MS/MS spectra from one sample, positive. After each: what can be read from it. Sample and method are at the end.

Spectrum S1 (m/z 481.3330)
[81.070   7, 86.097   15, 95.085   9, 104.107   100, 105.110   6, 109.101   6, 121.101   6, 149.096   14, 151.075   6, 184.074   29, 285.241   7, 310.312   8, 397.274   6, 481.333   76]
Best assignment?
Small ions: 121.101 C9H13+, 109.101 C8H13+, 104.107 C5H14NO+, 95.085 C7H11+, 86.097 C5H12N+, 81.070 C6H9+. Often a marker: 104.107 (choline); isomers are possible. Retention 301 s.

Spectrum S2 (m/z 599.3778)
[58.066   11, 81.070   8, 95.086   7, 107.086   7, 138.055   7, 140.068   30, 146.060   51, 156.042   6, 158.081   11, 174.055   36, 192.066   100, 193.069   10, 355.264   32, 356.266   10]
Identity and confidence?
Small ions: 158.081 C7H12NO3+, 107.086 C8H11+, 95.086 C7H11+, 81.070 C6H9+, 58.066 C3H8N+. Retention 302 s.

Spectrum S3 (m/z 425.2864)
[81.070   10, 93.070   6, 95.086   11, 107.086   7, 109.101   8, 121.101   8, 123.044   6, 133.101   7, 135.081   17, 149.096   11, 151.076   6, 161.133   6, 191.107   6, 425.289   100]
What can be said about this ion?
Tentative formulas, best first: C19H41N2O8+ (score 0.14, explains 100%). Small ions: 161.133 C12H17+, 149.096 C10H13O+, 135.081 C9H11O+, 133.101 C10H13+, 121.101 C9H13+, 109.101 C8H13+, 107.086 C8H11+, 95.086 C7H11+, 93.070 C7H9+, 81.070 C6H9+. Retention 302 s.

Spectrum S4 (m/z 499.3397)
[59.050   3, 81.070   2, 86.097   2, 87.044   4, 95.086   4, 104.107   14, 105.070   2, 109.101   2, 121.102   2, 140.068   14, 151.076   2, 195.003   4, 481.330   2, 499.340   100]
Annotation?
Neutral losses: H2O to 481.330. Small ions: 121.102 C9H13+, 109.101 C8H13+, 105.070 C8H9+, 104.107 C5H14NO+, 95.086 C7H11+, 87.044 C4H7O2+, 86.097 C5H12N+, 81.070 C6H9+, 59.050 C3H7O+. Often a marker: 104.107 (choline); isomers are possible. Retention 303 s.

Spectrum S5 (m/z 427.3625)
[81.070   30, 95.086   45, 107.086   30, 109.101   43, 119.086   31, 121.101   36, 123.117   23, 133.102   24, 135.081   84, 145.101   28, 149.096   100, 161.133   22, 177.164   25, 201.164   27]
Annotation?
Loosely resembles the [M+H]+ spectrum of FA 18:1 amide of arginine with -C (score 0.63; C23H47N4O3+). Small ions: 161.133 C12H17+, 149.096 C10H13O+, 145.101 C11H13+, 135.081 C9H11O+, 133.102 C10H13+, 123.117 C9H15+, 121.101 C9H13+, 119.086 C9H11+, 109.101 C8H13+, 107.086 C8H11+, 95.086 C7H11+, 81.070 C6H9+. Retention 303 s.

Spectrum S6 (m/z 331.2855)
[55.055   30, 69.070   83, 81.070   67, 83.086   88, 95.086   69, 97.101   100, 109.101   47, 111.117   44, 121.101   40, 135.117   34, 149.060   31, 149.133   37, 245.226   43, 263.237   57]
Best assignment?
[M+H]+ of C19H38O4; a weak lead is methyl 10,18-dihydroxyoctadecanoate, COC(=O)CCCCCCCCC(O)CCCCCCCCO or something close to it. Confidence 0.51. Retention 303 s.
Ranked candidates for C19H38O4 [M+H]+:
methyl 9,18-dihydroxyoctadecanoate, COC(=O)CCCCCCCC(O)CCCCCCCCCO: 0.18
methyl 10,18-dihydroxyoctadecanoate, COC(=O)CCCCCCCCC(O)CCCCCCCCO: 0.16
methyl 9,10-dihydroxyoctadecanoate, CCCCCCCCC(O)C(O)CCCCCCCC(=O)OC: 0.04
something else: 0.62
Annotated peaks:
55.055 C4H7+
69.070 C5H9+
81.070 C6H9+
83.086 C6H11+
95.086 C7H11+
97.101 C7H13+
109.101 C8H13+
111.117 C8H15+
121.101 C9H13+
135.117 C10H15+
149.133 C11H17+
245.226 C18H29+
263.237 C18H31O+

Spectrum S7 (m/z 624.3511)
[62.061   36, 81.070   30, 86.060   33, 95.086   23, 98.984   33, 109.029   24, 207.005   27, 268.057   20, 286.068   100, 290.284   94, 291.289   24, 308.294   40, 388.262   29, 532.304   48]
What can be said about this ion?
Tentative formulas, best first: C29H55NO11P+ (score 0.22, explains 96%). Small ions: 95.086 C7H11+, 86.060 C4H8NO+, 81.070 C6H9+, 62.061 C2H8NO+. Retention 304 s.

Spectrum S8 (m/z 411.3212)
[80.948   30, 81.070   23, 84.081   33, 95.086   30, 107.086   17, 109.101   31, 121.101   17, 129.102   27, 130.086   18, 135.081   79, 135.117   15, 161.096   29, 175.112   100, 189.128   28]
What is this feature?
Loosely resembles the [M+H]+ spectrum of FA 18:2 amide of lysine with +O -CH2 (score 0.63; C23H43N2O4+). Tentative formulas, best first: C23H43N2O4+ (score 0.61, explains 95%). If right, neutral C23H42N2O4, [M+H]+. If C23H43N2O4+: peaks explained: 189.128 C13H17O+, 175.112 C12H15O+, 161.096 C11H13O+, 135.117 C10H15+, 135.081 C9H11O+, 130.086 C6H12NO2+, 121.101 C9H13+, 109.101 C8H13+, 107.086 C8H11+, 95.086 C7H11+, 84.081 C5H10N+, 81.070 C6H9+. Retention 305 s.

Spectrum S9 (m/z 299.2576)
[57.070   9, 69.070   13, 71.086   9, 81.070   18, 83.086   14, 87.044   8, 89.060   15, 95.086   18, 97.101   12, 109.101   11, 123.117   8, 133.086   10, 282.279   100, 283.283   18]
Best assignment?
Composition C18H35O3+; not identified further. Much of the strong signal is not assigned to this ion. Retention 305 s.

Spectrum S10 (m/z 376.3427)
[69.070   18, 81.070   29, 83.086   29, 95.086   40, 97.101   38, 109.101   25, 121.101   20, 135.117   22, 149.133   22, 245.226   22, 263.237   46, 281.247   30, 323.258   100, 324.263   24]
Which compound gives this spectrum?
C21H46NO4+; most likely C21H42O4 as [M+NH4]+. No structure assigned. Confidence 0.89. Retention 306 s.
Annotated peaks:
69.070 C5H9+
81.070 C6H9+
83.086 C6H11+
95.086 C7H11+
97.101 C7H13+
109.101 C8H13+
121.101 C9H13+
135.117 C10H15+
149.133 C11H17+
245.226 C18H29+
263.237 C18H31O+
281.247 C18H33O2+

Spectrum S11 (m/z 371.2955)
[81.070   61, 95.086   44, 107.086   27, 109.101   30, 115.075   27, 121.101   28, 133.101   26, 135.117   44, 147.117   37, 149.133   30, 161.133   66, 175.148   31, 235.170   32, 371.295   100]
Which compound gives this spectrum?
[M+H-2H2O]+ of C25H42O4; probably Methyl Deoxycholate, COC(=O)CCC(C)C1CCC2C3CCC4CC(O)CCC4(C)C3CC(O)C12C or a near isomer. Confidence 0.83. Retention 307 s.
Ranked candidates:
Methyl Deoxycholate, COC(=O)CCC(C)C1CCC2C3CCC4CC(O)CCC4(C)C3CC(O)C12C as [M+H-2H2O]+: 0.48
COC(=O)CCC(C)C1CCC2C3C(O)CC4CC(O)CCC4(C)C3CCC12C as [M+H-2H2O]+: 0.06
COC(=O)CCC(C)C1CCC2C3CCC4C=CCCC4(C)C3CC(O)C12C as [M+H-H2O]+: 0.05
COC(=O)CCC(C)C1CCC2C3CCC4CC(O)CCC4(C)C3C(O)CC12C as [M+H-2H2O]+: 0.05
CC(CCC(=O)O)C1(C)CCC2C3C(O)CC4CC(O)CCC4(C)C3CCC21C as [M+H-2H2O]+: 0.03
something else: 0.33
Annotated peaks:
81.070 C6H9+
95.086 C7H11+
107.086 C8H11+
109.101 C8H13+
115.075 C6H11O2+
121.101 C9H13+
133.101 C10H13+
135.117 C10H15+
147.117 C11H15+
149.133 C11H17+
161.133 C12H17+
175.148 C13H19+
235.170 C15H23O2+
371.295 C25H39O2+ (precursor)

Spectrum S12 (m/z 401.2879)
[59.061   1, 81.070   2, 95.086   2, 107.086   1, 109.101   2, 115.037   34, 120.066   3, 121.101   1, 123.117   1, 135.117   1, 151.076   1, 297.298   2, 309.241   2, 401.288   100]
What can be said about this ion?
C20H42NaO6+; most likely C20H42O6 as [M+Na]+. No structure assigned. Confidence 0.72. Retention 308 s.
Annotated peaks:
81.070 C6H9+
95.086 C7H11+
109.101 C8H13+
115.037 C3H8NaO3+
309.241 C17H34NaO3+
401.288 C20H42NaO6+ (precursor)

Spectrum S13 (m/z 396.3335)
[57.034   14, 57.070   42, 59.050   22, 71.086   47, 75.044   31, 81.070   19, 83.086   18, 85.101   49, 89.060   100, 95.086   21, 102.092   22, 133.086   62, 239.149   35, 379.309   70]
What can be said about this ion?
Best ion formula, uncertain: C20H46NO6+. Confidence 0.50. Retention 308 s.
Annotated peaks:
57.034 C3H5O+
57.070 C4H9+
59.050 C3H7O+
71.086 C5H11+
75.044 C3H7O2+
81.070 C6H9+
83.086 C6H11+
85.101 C6H13+
89.060 C4H9O2+
95.086 C7H11+
133.086 C6H13O3+
239.149 C10H23O6+

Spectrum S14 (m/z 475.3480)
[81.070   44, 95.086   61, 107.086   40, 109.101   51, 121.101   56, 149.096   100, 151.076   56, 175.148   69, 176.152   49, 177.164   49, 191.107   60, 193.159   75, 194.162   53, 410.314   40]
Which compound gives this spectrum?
Tentative formulas, best first: C23H47N4O6+ (score 0.16, explains 91%). Small ions: 149.096 C10H13O+, 121.101 C9H13+, 109.101 C8H13+, 107.086 C8H11+, 95.086 C7H11+, 81.070 C6H9+. Retention 308 s.

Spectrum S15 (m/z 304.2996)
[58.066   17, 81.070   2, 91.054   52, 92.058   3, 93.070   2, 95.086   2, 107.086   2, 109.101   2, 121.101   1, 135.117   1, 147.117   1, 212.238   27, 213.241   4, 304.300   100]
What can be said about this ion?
[M]+ of C21H38N; probably Benzododecinium, CCCCCCCCCCCC[N+](C)(C)Cc1ccccc1 or a near isomer. Confidence 0.81. Retention 309 s.
Ranked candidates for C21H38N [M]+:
Benzododecinium, CCCCCCCCCCCC[N+](C)(C)Cc1ccccc1: 0.81
something else: 0.19
Annotated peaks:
58.066 C3H8N+
91.054 C7H7+
109.101 C8H13+
212.238 C14H30N+
304.300 C21H38N+ (precursor)

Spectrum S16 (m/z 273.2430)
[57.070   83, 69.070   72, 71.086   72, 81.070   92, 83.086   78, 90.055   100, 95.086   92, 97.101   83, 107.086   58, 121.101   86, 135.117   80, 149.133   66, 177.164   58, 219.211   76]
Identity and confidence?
C16H33O3+; most likely C16H32O3 as [M+H]+. No structure assigned. Confidence 0.99. Retention 309 s.
Annotated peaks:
57.070 C4H9+
69.070 C5H9+
71.086 C5H11+
81.070 C6H9+
83.086 C6H11+
95.086 C7H11+
97.101 C7H13+
107.086 C8H11+
121.101 C9H13+
135.117 C10H15+
149.133 C11H17+
177.164 C13H21+
219.211 C16H27+

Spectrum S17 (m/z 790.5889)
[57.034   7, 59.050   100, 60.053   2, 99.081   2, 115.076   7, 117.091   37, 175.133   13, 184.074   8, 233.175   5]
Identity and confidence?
[M+NH4]+ of C39H80O14, probably CC(O)COC(C)COC(C)COC(C)COC(C)COC(C)COC(C)COC(C)COC(C)COC(C)COC(C)COC(C)COC(C)CO. Confidence 0.77. Retention 309 s.
Ranked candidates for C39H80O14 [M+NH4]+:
CC(O)COC(C)COC(C)COC(C)COC(C)COC(C)COC(C)COC(C)COC(C)COC(C)COC(C)COC(C)COC(C)CO: 0.77
something else: 0.23
Annotated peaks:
57.034 C3H5O+
59.050 C3H7O+
115.076 C6H11O2+
117.091 C6H13O2+
175.133 C9H19O3+
233.175 C12H25O4+

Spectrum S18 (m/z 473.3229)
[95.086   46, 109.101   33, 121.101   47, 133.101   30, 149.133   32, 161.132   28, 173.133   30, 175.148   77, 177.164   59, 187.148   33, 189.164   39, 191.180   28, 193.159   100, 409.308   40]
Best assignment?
Tentative formulas, best first: C24H45N2O7+ (score 0.39, explains 100%). Neutral losses: CH2O2 + H2O to 409.308. Small ions: 173.133 C13H17+, 161.132 C12H17+, 149.133 C11H17+, 133.101 C10H13+, 121.101 C9H13+, 109.101 C8H13+, 95.086 C7H11+. Retention 310 s.

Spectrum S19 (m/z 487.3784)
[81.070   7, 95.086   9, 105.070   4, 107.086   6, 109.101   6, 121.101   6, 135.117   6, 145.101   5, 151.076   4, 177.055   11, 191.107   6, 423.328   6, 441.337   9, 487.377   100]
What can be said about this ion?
Neutral losses: C2H6O to 441.337. Small ions: 145.101 C11H13+, 135.117 C10H15+, 121.101 C9H13+, 109.101 C8H13+, 107.086 C8H11+, 105.070 C8H9+, 95.086 C7H11+, 81.070 C6H9+. Retention 310 s.

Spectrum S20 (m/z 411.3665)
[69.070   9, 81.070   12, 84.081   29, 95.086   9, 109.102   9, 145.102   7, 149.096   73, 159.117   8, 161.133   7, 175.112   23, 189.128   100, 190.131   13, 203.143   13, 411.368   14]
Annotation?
Small ions: 161.133 C12H17+, 159.117 C12H15+, 149.096 C10H13O+, 145.102 C11H13+, 109.102 C8H13+, 95.086 C7H11+, 84.081 C5H10N+, 81.070 C6H9+, 69.070 C5H9+. Often a marker: 84.081 (lysine or pipecolate immonium); isomers are possible. Retention 310 s.

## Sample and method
Organism: Mus musculus
Acquired on: Q Exactive
Study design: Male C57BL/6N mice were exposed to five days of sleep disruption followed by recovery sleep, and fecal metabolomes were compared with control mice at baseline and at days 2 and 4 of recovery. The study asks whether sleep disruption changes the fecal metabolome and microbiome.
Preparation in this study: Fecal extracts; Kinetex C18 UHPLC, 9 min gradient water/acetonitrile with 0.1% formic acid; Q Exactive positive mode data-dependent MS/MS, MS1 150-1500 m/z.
Method: C18 UHPLC, Q Exactive, positive mode
Material: feces
Strain: C57BL/6N
Title: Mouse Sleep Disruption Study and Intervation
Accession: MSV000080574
